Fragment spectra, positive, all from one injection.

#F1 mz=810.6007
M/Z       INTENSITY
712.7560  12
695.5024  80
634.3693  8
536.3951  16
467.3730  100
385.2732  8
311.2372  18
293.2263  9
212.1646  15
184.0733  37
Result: Likely the lipid PC 38:4 (C46H84NO8P, [M+H]+). Confidence 0.78. Elutes at 615 s.
Peaks: 695.5024: C40H72O7P+ | 467.3730: C28H51O5+ | 385.2732: C25H37O3+ | 311.2372: C22H31O+ | 293.2263: C22H29+ | 212.1646: C12H22NO2+

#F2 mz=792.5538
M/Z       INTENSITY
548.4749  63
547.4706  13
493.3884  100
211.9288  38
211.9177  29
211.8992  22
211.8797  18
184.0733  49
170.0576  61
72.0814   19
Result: Tentatively PE-NMe2(18:3(9Z,12Z,15Z)/20:3(5Z,8Z,11Z)), CCC=CCC=CCC=CCCCCCCCC(=O)OCC(COP(=O)(O)OCCN(C)C)OC(=O)CCCC=CCC=CCC=CCCCCCCCC or a related isomer (C45H78NO8P, [M+H]+). Likely class: Glycerophospholipids. Confidence 0.51. Elutes at 626 s.
Peaks: 493.3884: C30H53O5+ | 170.0576: C4H13NO4P+ | 72.0814: C4H10N+

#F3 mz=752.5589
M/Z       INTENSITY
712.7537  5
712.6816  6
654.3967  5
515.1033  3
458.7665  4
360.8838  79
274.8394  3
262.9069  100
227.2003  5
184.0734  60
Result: Tentative composition C43H79NO7P+. This scan alone may not settle the call. Some main peaks are unassigned, so the spectrum may be mixed. Elutes at 588 s.

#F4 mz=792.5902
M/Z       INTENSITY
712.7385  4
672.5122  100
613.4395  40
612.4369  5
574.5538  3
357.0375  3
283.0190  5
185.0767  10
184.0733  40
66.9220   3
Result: Ion C46H83NO7P+, likely [M+H]+ of C46H82NO7P; structure open. Likely class: Glycerophospholipids. Confidence 0.88. Elutes at 603 s.
Peaks: 672.5122: C41H71NO4P+

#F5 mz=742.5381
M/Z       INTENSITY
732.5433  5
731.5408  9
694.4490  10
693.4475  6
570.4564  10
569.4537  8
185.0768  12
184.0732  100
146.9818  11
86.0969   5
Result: Tentative composition C41H77NO8P+. Elutes at 692 s.
Peaks: 569.4537: C30H66O7P+ | 86.0969: C5H12N+

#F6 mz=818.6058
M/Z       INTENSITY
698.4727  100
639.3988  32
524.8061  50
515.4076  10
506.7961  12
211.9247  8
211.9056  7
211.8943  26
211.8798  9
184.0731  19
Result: Tentative composition C48H85NO7P+. Some main peaks are unassigned, so the spectrum may be mixed. Elutes at 585 s.

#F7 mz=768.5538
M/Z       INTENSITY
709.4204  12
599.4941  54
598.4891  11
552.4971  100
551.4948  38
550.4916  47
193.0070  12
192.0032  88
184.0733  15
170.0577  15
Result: Tentative composition C43H79NO8P+. Confidence 0.79. Elutes at 704 s.
Peaks: 170.0577: C4H13NO4P+

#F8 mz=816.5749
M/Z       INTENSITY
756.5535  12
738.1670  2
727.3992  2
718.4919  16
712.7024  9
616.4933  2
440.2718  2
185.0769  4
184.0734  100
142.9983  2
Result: Tentatively the lipid PC 36:3;O2 (C44H82NO10P, [M+H]+). Confidence 0.70. Elutes at 622 s.
Peaks: 756.5535: C42H79NO8P+ (C2H4O2 lost) | 718.4919: C42H71O7P+•

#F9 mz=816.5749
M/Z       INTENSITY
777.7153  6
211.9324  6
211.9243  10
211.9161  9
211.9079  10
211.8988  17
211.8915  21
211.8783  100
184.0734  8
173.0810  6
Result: Tentative composition C44H83NO10P+. This spectrum alone may not be enough to confirm it. Some main peaks are unassigned, so the spectrum may be mixed. Elutes at 701 s.

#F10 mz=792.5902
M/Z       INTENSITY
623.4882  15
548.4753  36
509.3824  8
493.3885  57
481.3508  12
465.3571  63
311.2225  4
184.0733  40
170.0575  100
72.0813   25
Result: Tentatively the lipid PC O-38:6 (C46H82NO7P, [M+H]+). Elutes at 630 s.

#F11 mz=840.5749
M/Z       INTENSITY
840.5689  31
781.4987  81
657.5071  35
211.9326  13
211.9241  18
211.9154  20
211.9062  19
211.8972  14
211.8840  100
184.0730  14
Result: Tentative composition C46H83NO10P+. This spectrum alone may not be enough to confirm it. Some main peaks are unassigned, so the spectrum may be mixed. Elutes at 664 s.

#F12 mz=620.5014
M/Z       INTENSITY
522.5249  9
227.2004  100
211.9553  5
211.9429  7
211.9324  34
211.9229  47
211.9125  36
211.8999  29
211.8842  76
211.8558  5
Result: Tentative composition C34H71NO6P+. Some main peaks are unassigned, so the spectrum may be mixed. Elutes at 646 s.

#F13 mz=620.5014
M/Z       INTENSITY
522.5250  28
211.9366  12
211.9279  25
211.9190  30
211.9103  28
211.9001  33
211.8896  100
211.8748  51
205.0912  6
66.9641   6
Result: Composition C34H71NO6P+; not identified further. Some main peaks are unassigned, so the spectrum may be mixed. Elutes at 670 s.

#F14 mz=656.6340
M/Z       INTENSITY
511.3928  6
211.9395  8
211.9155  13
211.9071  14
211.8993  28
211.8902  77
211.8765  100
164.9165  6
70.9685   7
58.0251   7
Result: Reads as inorganic or metal-containing ion. Confidence 0.80. Elutes at 690 s.

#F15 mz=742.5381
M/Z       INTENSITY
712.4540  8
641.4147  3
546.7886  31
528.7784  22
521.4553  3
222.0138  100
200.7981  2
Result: Tentative composition C41H77NO8P+. This spectrum alone may not be enough to confirm it. Elutes at 621 s.

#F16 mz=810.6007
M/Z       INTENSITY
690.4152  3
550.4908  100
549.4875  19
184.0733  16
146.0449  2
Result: Composition C46H85NO8P+; not identified further. Elutes at 669 s.

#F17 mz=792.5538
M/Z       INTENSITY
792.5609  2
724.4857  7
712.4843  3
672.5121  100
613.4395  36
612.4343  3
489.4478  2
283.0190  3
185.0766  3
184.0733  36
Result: Tentative composition C45H79NO8P+. Confidence 0.71. Elutes at 599 s.
Peaks: 792.5609: C45H79NO8P+ (precursor) | 672.5121: C41H71NO4P+ | 613.4395: C38H62O4P+

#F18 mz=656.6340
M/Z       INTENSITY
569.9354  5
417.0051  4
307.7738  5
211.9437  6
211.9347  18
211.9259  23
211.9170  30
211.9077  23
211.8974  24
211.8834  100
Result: Reads as inorganic or metal-containing ion. Confidence 0.80. Elutes at 666 s.

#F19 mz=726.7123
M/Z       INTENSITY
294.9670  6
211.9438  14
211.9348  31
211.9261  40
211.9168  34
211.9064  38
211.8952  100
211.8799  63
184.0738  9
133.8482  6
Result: Tentative composition C49H92NO2+. This scan alone may not settle the call. Some main peaks are unassigned, so the spectrum may be mixed. Elutes at 586 s.

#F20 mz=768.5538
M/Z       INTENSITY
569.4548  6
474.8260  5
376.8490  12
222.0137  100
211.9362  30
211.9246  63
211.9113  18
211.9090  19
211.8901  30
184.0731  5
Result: Tentative composition C43H79NO8P+. Some main peaks are unassigned, so the spectrum may be mixed. Elutes at 621 s.

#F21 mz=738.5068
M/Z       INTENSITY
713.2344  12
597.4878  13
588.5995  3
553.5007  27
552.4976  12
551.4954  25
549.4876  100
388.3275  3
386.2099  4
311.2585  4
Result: Tentatively the lipid PE 36:5 (C41H72NO8P, [M+H]+). Confidence 0.69. Elutes at 685 s.
Peaks: 597.4878: C39H65O4+ | 549.4876: C35H65O4+ | 311.2585: C19H35O3+

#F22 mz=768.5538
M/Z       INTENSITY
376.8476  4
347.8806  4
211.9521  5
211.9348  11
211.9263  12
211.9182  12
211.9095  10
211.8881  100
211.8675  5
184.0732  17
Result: Tentative composition C43H79NO8P+. Some main peaks are unassigned, so the spectrum may be mixed. Elutes at 598 s.

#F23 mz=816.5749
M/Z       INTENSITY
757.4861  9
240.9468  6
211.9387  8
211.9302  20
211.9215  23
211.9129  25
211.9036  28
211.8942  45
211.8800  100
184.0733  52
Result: Tentative composition C44H83NO10P+. This scan alone may not settle the call. Some main peaks are unassigned, so the spectrum may be mixed. Elutes at 654 s.

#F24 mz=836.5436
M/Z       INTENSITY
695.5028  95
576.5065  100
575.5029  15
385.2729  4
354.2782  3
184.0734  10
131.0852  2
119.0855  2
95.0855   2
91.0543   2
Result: Composition C46H79NO10P+; not identified further. Likely class: Glycerophospholipids. Confidence 0.96. Elutes at 661 s.
Peaks: 695.5028: C40H72O7P+ | 575.5029: C37H67O4+

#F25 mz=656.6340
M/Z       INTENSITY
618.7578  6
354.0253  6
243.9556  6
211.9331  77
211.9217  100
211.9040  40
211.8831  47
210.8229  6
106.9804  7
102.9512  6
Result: Reads as inorganic or metal-containing ion. Confidence 0.80. Elutes at 619 s.

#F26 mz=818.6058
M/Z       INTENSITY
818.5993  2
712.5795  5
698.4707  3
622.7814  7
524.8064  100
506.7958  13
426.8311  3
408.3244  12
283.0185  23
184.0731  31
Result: Tentative composition C48H85NO7P+. Some main peaks are unassigned, so the spectrum may be mixed. Elutes at 618 s.

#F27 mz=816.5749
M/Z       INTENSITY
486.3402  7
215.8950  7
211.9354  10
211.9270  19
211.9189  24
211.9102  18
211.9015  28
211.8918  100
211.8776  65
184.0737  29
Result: Tentative composition C44H83NO10P+. This spectrum alone may not be enough to confirm it. Some main peaks are unassigned, so the spectrum may be mixed. Elutes at 678 s.

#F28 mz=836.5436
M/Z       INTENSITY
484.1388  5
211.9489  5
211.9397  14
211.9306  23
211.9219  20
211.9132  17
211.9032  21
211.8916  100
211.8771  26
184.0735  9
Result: Tentative composition C46H79NO10P+. This scan alone may not settle the call. Some main peaks are unassigned, so the spectrum may be mixed. Elutes at 584 s.

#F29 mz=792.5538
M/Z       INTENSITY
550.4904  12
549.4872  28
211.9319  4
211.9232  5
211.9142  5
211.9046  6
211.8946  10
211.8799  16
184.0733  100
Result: Tentative composition C45H79NO8P+. Likely class: Glycerophospholipids. Confidence 0.70. Elutes at 673 s.
Peaks: 549.4872: C35H65O4+

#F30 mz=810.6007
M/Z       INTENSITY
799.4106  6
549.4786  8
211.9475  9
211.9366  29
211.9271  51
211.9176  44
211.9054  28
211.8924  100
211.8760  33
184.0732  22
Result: Composition C46H85NO8P+; not identified further. Some main peaks are unassigned, so the spectrum may be mixed. Elutes at 589 s.

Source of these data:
Source: Saccharomyces cerevisiae
MS platform: Q Exactive
Study design: Targeted lipidomics validation of LipidCreator transition lists in a yeast lipid matrix. Target lipids were spiked into Saccharomyces cerevisiae extract alongside decoy lipids to assess true and false identifications. No experimental group comparison is designed.
Method: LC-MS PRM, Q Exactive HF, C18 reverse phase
Material: yeast lipid extract spiked with target lipid standards
Title: MetaboLights MTBLS1376 - GNPS LipidCreator workbench to probe the lipidomic landscape - Targeted lipidomics analysis of S. cerevisiae to determine true and false identification
Keywords: GNPS Metabolomics MetaboLights
